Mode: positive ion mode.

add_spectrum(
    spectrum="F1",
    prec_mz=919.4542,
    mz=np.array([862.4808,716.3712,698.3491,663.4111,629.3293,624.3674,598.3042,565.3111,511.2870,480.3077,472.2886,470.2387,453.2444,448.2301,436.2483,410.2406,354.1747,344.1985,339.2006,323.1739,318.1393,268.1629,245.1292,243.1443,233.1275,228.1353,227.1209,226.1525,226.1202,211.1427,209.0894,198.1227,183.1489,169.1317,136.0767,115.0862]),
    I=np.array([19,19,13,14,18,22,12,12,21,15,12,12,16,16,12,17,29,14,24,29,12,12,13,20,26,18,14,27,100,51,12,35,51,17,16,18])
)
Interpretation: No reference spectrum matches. Formula: undetermined. Low-mass fragments fit 115.0862 C5H11N2O+. Retention 5.0 min.

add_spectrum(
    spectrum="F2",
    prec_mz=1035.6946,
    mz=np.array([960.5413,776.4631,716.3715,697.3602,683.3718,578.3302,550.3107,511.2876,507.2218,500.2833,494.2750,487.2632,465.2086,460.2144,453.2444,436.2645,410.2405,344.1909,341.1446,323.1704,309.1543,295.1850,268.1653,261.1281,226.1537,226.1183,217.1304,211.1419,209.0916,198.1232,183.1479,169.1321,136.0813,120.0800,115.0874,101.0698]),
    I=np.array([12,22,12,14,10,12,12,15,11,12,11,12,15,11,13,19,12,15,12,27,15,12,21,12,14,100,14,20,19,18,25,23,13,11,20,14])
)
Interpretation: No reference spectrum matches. Formula: undetermined. Low-mass fragments fit 120.0800 C8H10N+, 115.0874 C5H11N2O+. Retention 5.1 min.

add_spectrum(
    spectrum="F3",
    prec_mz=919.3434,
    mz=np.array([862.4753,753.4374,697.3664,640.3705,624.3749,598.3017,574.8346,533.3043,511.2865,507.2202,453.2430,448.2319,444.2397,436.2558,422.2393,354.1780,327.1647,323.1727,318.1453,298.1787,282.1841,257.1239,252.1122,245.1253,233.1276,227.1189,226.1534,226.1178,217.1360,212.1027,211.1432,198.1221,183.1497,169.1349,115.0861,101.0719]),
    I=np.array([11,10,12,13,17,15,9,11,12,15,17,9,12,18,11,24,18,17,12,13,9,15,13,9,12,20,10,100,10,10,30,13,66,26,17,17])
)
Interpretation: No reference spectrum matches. Formula: undetermined. Low-mass fragments fit 115.0861 C5H11N2O+. Retention 5.1 min.

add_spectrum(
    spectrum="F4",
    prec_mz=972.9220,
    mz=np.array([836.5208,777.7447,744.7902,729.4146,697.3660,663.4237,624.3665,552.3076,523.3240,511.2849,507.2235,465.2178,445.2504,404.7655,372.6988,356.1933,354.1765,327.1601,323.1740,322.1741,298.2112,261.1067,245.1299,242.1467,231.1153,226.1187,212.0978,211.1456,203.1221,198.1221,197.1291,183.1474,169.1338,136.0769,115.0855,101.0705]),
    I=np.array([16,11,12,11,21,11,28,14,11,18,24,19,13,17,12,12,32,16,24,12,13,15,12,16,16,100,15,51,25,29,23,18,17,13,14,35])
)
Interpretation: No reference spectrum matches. Formula: undetermined. Low-mass fragments fit 169.1338 C9H17N2O+, 101.0705 C4H9N2O+. Retention 5.3 min.

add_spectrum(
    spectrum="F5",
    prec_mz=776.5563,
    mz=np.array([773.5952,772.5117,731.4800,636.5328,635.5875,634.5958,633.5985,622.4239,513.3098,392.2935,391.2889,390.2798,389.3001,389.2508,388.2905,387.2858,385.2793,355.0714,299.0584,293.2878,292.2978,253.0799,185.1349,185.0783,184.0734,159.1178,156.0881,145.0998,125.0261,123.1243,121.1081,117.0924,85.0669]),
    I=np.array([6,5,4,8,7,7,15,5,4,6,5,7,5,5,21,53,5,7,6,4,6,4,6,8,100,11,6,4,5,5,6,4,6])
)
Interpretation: Ion formula probably C45H79NO7P+. Likely class: Glycerophospholipids. Retention 9.5 min.
Fragment ions: m/z 184.0734 C5H15NO4P+; m/z 390.2798 C27H36NO+; m/z 622.4239 C35H61NO6P+

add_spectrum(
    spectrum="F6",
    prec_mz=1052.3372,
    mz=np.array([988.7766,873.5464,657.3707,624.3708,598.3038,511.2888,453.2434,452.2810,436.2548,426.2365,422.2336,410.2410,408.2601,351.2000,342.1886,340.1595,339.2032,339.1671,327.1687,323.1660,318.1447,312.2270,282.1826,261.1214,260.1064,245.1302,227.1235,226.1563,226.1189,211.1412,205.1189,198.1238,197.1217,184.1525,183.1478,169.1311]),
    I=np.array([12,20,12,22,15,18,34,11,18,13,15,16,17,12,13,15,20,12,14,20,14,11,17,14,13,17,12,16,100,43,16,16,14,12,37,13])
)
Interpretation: Ion formula probably C41H65N7O17P3S+. Retention 5.4 min.
Chance of each structure for C41H64N7O17P3S [M+H]+: eicosapentaenoyl-CoA, CCC=CCC=CCC=CCC=CCC=CCCCC(=O)SCCNC(=O)CCNC(=O)C(O)C(C)(C)COP(=O)(O)OP(=O)(O)OCC1OC(n2cnc3c(N)ncnc32)C(O)C1OP(=O)(O)O 0.48; CCCC=CCC=CCC=CCC=CCC=CCCC(=O)SCCNC(=O)CCNC(=O)C(O)C(C)(C)COP(=O)(O)OP(=O)(O)OCC1OC(n2cnc3c(N)ncnc32)C(O)C1OP(=O)(O)O 0.03; other 0.49
Fragment ions: m/z 198.1238 C9H16N3O2+; m/z 226.1189 C10H16N3O3+; m/z 226.1563 C9H25NO3P+

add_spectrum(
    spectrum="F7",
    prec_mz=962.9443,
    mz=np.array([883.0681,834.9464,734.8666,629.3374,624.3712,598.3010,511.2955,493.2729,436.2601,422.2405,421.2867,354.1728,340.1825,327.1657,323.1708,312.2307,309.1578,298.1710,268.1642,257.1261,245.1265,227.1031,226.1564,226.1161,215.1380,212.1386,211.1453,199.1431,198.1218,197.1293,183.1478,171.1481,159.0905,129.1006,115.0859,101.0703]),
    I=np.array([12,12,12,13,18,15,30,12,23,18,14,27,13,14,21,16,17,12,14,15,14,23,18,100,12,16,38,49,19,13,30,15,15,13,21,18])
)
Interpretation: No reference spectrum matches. Formula: undetermined. Low-mass fragments fit 115.0859 C5H11N2O+, 101.0703 C4H9N2O+. Retention 5.0 min.

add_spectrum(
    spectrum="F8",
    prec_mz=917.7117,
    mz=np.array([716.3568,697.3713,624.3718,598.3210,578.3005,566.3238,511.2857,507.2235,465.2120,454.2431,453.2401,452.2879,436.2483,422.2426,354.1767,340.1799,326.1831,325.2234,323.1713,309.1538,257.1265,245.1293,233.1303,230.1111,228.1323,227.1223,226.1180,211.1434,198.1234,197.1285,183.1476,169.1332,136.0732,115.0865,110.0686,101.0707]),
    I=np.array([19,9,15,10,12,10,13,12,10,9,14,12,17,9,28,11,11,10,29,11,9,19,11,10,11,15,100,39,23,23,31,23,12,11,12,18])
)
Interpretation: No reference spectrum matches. Formula: undetermined. Low-mass fragments fit 115.0865 C5H11N2O+, 101.0707 C4H9N2O+. Retention 5.0 min.

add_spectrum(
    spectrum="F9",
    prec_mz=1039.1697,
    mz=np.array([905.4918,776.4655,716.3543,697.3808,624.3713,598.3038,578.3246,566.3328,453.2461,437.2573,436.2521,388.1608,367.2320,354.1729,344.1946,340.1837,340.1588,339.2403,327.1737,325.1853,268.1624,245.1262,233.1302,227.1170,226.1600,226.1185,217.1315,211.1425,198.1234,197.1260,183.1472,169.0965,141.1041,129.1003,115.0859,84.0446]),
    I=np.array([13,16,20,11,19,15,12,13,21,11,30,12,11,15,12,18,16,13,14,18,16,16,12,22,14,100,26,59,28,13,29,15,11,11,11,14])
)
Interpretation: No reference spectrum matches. Formula: undetermined. Low-mass fragments fit 115.0859 C5H11N2O+, 84.0446 C4H6NO+. Retention 5.1 min.

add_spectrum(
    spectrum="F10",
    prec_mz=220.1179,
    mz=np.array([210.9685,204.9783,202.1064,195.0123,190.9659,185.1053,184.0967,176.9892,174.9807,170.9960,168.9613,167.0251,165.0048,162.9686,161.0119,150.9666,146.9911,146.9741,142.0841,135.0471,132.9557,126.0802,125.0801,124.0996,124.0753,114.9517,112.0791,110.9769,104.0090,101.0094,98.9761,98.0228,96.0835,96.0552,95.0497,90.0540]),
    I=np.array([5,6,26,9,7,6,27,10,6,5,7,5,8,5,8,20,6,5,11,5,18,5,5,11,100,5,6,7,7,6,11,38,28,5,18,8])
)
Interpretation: [M+H]+ of C9H17NO5; best candidate, uncertain: pantothenic acid, CC(C)(CO)C(O)C(=O)NCCC(=O)O. Retention 0.6 min.
Chance of each structure for C9H17NO5 [M+H]+: pantothenic acid, CC(C)(CO)C(O)C(=O)NCCC(=O)O 0.58; 3-[(2,4-dihydroxy-4-methylpentanoyl)amino]propanoic acid, CC(C)(O)CC(O)C(=O)NCCC(=O)O 0.03; other 0.39
Fragment ions: m/z 90.0540 C3H8NO2+; m/z 95.0497 C6H7O+; m/z 98.0228 C4H4NO2+; m/z 124.0753 C7H10NO+; m/z 184.0967 C9H14NO3+; m/z 202.1064 C9H16NO4+

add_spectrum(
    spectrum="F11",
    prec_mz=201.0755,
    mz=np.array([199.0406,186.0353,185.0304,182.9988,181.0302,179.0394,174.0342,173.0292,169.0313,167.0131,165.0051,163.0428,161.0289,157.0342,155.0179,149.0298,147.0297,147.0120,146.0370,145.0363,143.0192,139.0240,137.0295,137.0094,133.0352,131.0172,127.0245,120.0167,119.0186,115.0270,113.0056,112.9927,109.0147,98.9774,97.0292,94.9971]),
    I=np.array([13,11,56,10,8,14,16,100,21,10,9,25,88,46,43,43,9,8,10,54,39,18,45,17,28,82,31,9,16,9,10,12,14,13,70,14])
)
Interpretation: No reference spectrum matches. Formula: undetermined. Low-mass fragments fit 97.0292 C5H5O2+. Retention 0.2 min.

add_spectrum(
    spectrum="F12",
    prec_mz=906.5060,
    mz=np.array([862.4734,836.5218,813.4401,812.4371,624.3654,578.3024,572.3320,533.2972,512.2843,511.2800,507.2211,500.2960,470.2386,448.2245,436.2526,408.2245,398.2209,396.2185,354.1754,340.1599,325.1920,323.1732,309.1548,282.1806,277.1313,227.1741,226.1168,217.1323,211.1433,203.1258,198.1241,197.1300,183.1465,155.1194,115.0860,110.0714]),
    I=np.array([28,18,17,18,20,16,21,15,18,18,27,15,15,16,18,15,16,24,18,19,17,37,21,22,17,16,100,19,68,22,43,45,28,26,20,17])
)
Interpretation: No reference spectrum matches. Formula: undetermined. Low-mass fragments fit 115.0860 C5H11N2O+. Retention 5.2 min.

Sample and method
Source: Homo sapiens
MS platform: maXis
Study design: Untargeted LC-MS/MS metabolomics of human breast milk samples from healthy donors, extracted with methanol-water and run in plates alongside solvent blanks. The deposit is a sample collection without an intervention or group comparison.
Extract: methanol-water (4:1)
Method: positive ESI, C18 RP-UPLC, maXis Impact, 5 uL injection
Material: breast milk
Clinical group: healthy
